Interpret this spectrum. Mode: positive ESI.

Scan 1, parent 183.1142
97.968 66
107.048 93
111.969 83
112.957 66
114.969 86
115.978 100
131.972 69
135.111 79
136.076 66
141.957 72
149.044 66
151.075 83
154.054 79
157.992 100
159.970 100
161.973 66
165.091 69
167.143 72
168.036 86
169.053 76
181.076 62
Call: Best ion formula, uncertain: C9H15N2O2+. May be an in-source fragment. Observed at 1.3 min.

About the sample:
Source: Homo sapiens
Acquired on: maXis
Study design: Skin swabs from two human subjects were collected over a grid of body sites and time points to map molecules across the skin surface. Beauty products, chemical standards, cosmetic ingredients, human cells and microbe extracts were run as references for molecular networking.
This injection: material: skin swab
Project: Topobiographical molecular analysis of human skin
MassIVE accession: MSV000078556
